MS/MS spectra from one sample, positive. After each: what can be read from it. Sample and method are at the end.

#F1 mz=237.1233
84.0868 : 49, 118.0852 : 57 "C5H12NO2+ loss of C7H5NO", 120.0796 : 521 "C8H10N+ loss of C4H7NO3", 121.0633 : 42 "C8H9O+ loss of C4H8N2O2", 122.0839 : 42, 137.1050 : 205, 142.0503 : 97 "C6H8NO3+ loss of C6H9N", 165.0847 : 41, 166.0855 : 999 "C9H12NO2+ loss of C3H5NO", 167.0869 : 80, 170.0573 : 43, 208.1052 : 55, 218.0933 : 87, 237.1225 : 247 "precursor"
ID: [M+H]+ of C12H16N2O3; a weak lead is Ala-phe, CC(N)C(=O)NC(Cc1ccccc1)C(=O)O or something close to it. RT 0.9 min.
Chance of each structure for C12H16N2O3 [M+H]+: Ala-phe, CC(N)C(=O)NC(Cc1ccccc1)C(=O)O 38%; beta-Ala-Phe, NCCC(=O)NC(Cc1ccccc1)C(=O)O 21%; other 41%

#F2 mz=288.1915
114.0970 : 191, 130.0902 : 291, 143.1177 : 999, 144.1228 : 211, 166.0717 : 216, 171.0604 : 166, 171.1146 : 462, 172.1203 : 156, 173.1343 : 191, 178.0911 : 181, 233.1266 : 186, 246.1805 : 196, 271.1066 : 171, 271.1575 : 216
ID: Best ion formula, uncertain: C13H26N3O4+. This scan alone may not settle the call. Much of the strong signal is not assigned to this ion. RT 0.9 min.

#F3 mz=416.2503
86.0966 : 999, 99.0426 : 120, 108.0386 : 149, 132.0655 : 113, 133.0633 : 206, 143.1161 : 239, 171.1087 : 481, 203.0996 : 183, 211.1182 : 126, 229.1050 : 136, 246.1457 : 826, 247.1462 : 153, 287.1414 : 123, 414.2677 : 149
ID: Low-mass fragments fit 132.0655 C5H10NO3+, 86.0966 C5H12N+. Commonly read as 86.0966 (leucine or isoleucine immonium), though other structures fit. RT 0.9 min.

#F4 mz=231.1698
86.0962 : 999 "C5H12N+ loss of C6H11NO3", 87.0995 : 103, 116.0705 : 52 "C5H10NO2+ loss of C6H13NO", 118.0849 : 100 "C5H12NO2+ loss of C6H11NO", 120.0833 : 63, 129.1020 : 57 "C6H13N2O+ loss of C5H10O2", 133.0747 : 56 "C8H9N2+ loss of C3H14O3", 159.0440 : 34, 180.0761 : 30, 184.1369 : 48, 185.1624 : 82, 188.0670 : 32, 208.1243 : 36, 231.1666 : 299
ID: Likely ValylIsoleucine, CCC(C)C(NC(=O)C(N)C(C)C)C(=O)O or a close isomer (C11H22N2O3, [M+H]+). This scan alone may not settle the call. RT 0.9 min.

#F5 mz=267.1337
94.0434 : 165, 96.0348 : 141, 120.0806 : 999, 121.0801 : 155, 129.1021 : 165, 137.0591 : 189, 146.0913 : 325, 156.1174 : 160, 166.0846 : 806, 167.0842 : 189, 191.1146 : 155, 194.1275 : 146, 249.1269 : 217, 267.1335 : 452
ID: Best ion formula, uncertain: C13H19N2O4+. RT 0.9 min.

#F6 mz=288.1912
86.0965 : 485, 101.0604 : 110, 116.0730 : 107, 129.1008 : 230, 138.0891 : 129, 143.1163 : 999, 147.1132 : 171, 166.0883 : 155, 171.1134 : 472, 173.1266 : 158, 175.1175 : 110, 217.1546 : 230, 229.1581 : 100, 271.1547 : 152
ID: Best ion formula, uncertain: C13H26N3O4+. This scan alone may not settle the call. RT 0.9 min.

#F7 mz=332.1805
86.0970 : 700 "C5H12N+", 102.0552 : 227 "C4H8NO2+", 129.0982 : 294, 132.1015 : 415 "C6H14NO2+", 142.0837 : 280, 143.1245 : 236, 173.0907 : 999 "C7H13N2O3+ loss of C7H13NO3", 175.0913 : 232, 187.1064 : 594 "C8H15N2O3+ loss of C6H11NO3", 198.0559 : 251, 199.1052 : 420, 201.0853 : 386 "C8H13N2O4+ loss of C6H13NO2", 217.1183 : 222 "C9H17N2O4+ loss of C5H9NO2", 312.1553 : 222
ID: Best ion formula, uncertain: C14H26N3O6+. This scan alone may not settle the call. RT 0.9 min.
Chance of each structure for C14H25N3O6 [M+H]+: Ala-Glu-Ile, CCC(C)C(NC(=O)C(CCC(=O)O)NC(=O)C(C)N)C(=O)O 10%; Glu-Ala-Leu, CC(C)CC(NC(=O)C(C)NC(=O)C(N)CCC(=O)O)C(=O)O 9%; Glu-Ala-Ile, CCC(C)C(NC(=O)C(C)NC(=O)C(N)CCC(=O)O)C(=O)O 5%; Ile-Glu-Ala, CCC(C)C(N)C(=O)NC(CCC(=O)O)C(=O)NC(C)C(=O)O 5%; other 71%

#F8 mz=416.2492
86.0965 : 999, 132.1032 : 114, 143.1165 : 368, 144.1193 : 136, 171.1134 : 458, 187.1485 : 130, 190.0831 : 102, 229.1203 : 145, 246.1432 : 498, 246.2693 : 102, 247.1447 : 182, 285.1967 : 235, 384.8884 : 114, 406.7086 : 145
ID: Low-mass fragments fit 86.0965 C5H12N+. Commonly read as 86.0965 (leucine or isoleucine immonium), though other structures fit. RT 0.9 min.

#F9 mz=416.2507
86.0956 : 999 "C5H12N+", 127.0908 : 135, 133.0608 : 170 "C4H9N2O3+", 143.1172 : 489 "C7H15N2O+", 151.0586 : 103, 159.0651 : 123, 171.1129 : 492 "C8H15N2O2+", 200.0979 : 111, 201.1321 : 164, 213.1597 : 179 "C11H21N2O2+", 229.1157 : 173 "C8H15N5O3+•", 246.1443 : 902 "C10H20N3O4+ loss of C8H14N2O2", 259.1297 : 108, 284.2049 : 105
ID: Best ion formula, uncertain: C18H34N5O6+. RT 1.0 min.
Chance of each structure for C18H33N5O6 [M+H]+: CC(C)CC(NC(=O)CNC(=O)CNC(=O)C(CC(C)C)NC(=O)CN)C(=O)O 15%; other 85%

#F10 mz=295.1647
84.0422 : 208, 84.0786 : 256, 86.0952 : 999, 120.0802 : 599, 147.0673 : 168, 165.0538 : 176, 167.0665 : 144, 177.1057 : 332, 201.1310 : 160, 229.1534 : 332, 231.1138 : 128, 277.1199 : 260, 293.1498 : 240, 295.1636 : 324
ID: Best ion formula, uncertain: C15H23N2O4+. This scan alone may not settle the call. RT 1.0 min.

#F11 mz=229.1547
86.0965 : 479 "C5H12N+ loss of C6H9NO3", 87.1018 : 64, 116.0704 : 999 "C5H10NO2+ loss of C6H11NO", 116.1300 : 23, 120.0841 : 30, 129.1044 : 26, 130.0451 : 25, 141.0901 : 25, 147.0448 : 22, 155.1547 : 24, 164.0815 : 22, 197.0999 : 29, 210.1360 : 26, 229.1551 : 853 "precursor"
ID: Likely formula C11H20N2O3 ([M+H]+, ion C11H21N2O3+). This scan alone may not settle the call. RT 1.0 min.
Chance of each structure for C11H20N2O3 [M+H]+: H-Ile-Pro-OH, CCC(C)C(N)C(=O)N1CCCC1C(=O)O 8%; Leucylproline, CC(C)CC(N)C(=O)N1CCCC1C(=O)O 5%; other 87%

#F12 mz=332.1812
84.0806 : 215 "C5H10N+", 86.0954 : 999 "C5H12N+", 102.0555 : 260 "C4H8NO2+", 104.0498 : 211 "C7H6N+", 132.0992 : 300, 149.0627 : 193, 173.0945 : 435, 174.0916 : 367 "C11H12NO+ loss of C3H14N2O5", 187.1067 : 609 "C8H15N2O3+ loss of C6H11NO3", 188.0894 : 278, 201.0847 : 556, 215.0985 : 255, 262.0412 : 202, 268.1570 : 197
ID: Best ion formula, uncertain: C14H26N3O6+. RT 1.0 min.
Chance of each structure for C14H25N3O6 [M+H]+: Glu-Ala-Leu, CC(C)CC(NC(=O)C(C)NC(=O)C(N)CCC(=O)O)C(=O)O 8%; Ala-Glu-Ile, CCC(C)C(NC(=O)C(CCC(=O)O)NC(=O)C(C)N)C(=O)O 4%; Ile-Glu-Ala, CCC(C)C(N)C(=O)NC(CCC(=O)O)C(=O)NC(C)C(=O)O 4%; other 84%

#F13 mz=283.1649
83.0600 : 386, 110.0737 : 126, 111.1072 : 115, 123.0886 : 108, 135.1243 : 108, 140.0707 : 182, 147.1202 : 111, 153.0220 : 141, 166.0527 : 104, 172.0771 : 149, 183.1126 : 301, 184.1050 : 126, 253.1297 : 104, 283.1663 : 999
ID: Tentative formulas, best first: C14H23N2O4+, score 0.11. Low-mass fragments fit 140.0707 C7H10NO2+, 83.0600 C4H7N2+. RT 1.0 min.

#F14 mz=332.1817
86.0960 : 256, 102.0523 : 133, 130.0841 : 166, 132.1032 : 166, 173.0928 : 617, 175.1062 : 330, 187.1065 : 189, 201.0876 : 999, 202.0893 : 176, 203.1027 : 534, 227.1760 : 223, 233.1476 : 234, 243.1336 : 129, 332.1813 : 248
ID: Likely formula C14H25N3O6 ([M+H]+, ion C14H26N3O6+). RT 1.0 min.

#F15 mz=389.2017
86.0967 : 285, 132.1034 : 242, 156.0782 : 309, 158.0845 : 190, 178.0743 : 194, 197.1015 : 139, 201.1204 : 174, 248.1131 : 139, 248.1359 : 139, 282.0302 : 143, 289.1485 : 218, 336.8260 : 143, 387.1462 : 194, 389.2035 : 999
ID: Best ion formula, uncertain: C16H29N4O7+. This scan alone may not settle the call. RT 1.0 min.

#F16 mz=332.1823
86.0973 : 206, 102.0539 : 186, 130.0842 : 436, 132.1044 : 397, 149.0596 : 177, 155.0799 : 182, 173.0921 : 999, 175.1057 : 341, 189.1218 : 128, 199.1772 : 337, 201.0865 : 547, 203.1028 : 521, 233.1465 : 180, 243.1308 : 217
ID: Best ion formula, uncertain: C14H26N3O6+. This scan alone may not settle the call. RT 1.0 min.

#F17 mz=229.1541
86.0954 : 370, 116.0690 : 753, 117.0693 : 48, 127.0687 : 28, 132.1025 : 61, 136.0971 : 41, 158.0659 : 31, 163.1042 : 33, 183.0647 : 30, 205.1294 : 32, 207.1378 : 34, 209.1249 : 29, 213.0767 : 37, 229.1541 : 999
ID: Composition C11H21N2O3+; not identified further. This scan alone may not settle the call. RT 1.0 min.

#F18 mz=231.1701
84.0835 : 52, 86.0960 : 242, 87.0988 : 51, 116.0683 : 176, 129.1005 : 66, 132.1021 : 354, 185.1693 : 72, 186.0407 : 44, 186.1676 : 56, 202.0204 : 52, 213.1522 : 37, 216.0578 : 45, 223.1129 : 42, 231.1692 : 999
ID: Likely formula C11H22N2O3 ([M+H]+, ion C11H23N2O3+). RT 1.0 min.

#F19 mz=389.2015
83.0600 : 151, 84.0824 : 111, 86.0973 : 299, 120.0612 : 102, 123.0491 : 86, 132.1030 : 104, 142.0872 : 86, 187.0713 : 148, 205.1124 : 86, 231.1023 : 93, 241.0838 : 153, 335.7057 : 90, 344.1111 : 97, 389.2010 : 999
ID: Best ion formula, uncertain: C16H29N4O7+. This scan alone may not settle the call. RT 1.1 min.

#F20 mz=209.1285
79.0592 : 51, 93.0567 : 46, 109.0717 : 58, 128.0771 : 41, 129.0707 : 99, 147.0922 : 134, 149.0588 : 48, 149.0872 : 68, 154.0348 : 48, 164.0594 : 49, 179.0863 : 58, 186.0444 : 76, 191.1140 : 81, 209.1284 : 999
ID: Best ion formula, uncertain: C11H17N2O2+. This scan alone may not settle the call. RT 1.1 min.

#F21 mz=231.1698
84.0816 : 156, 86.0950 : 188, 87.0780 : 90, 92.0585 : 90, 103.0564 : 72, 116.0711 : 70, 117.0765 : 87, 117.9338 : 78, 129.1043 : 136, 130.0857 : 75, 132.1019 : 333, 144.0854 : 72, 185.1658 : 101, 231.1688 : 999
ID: Composition C11H23N2O3+; not identified further. RT 1.1 min.

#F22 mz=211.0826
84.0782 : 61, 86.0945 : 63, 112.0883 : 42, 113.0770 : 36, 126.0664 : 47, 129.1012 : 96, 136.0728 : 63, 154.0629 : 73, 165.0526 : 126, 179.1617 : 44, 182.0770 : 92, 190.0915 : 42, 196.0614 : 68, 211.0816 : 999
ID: Composition C8H11N4O3+; not identified further. This scan alone may not settle the call. RT 1.1 min.

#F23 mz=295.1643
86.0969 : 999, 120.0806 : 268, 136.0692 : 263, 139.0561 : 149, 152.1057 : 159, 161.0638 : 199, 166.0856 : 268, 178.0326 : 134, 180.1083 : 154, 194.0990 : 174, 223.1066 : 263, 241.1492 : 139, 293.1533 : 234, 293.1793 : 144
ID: Composition C15H23N2O4+; not identified further. This scan alone may not settle the call. RT 1.2 min.

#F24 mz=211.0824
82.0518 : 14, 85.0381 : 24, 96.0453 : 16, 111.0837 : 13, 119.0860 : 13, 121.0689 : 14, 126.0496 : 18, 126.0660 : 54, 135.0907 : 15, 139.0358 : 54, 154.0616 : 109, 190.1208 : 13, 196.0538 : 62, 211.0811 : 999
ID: Composition C8H11N4O3+; not identified further. RT 1.2 min.

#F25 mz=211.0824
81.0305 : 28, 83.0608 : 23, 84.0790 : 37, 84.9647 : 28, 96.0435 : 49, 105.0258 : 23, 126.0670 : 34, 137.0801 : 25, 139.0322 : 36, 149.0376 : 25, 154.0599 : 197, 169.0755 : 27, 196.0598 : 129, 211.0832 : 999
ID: [M+H]+ of C8H10N4O3; best candidate, uncertain: 1,3,7-trimethyluric acid, Cn1c(=O)c2c(nc(O)n2C)n(C)c1=O. RT 1.2 min.

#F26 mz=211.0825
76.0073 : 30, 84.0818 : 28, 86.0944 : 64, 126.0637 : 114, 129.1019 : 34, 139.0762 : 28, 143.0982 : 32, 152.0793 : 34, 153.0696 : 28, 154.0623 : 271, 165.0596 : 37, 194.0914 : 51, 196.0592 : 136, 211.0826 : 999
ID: Composition C8H11N4O3+; not identified further. RT 1.3 min.

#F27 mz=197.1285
84.0823 : 325, 120.0802 : 999 "C8H10N+ loss of C2H7NO2", 129.1010 : 390 "C6H13N2O+ loss of C4H4O", 130.0834 : 95, 134.0963 : 318 "C9H12N+ loss of CH5NO2", 138.0594 : 101, 138.1395 : 67, 150.0556 : 80, 152.0662 : 212, 166.0875 : 292, 173.9803 : 206, 175.1147 : 90, 180.0696 : 83, 197.1263 : 307 "precursor"
ID: Best ion formula, uncertain: C10H17N2O2+. RT 1.3 min.

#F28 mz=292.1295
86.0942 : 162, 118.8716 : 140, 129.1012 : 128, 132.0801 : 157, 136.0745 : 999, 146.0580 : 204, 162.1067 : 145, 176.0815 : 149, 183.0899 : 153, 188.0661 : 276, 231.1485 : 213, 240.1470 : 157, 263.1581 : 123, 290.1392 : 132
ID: Best ion formula, uncertain: C14H18N3O4+. This scan alone may not settle the call. RT 1.3 min.

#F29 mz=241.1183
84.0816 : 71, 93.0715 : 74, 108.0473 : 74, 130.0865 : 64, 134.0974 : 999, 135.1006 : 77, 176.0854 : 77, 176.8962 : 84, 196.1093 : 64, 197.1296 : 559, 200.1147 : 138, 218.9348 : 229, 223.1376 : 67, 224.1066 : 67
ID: Best ion formula, uncertain: C11H17N2O4+. This scan alone may not settle the call. RT 1.3 min.

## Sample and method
Organism: Homo sapiens
Acquired on: maXis
Study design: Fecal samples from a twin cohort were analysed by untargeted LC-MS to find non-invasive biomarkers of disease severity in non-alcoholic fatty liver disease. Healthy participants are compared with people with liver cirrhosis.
Sample metadata: extract: methanol-water (1:1); clinical group: healthy; material: feces; method: reverse phase C18, ESI positive, maXis II
Data set: twin study
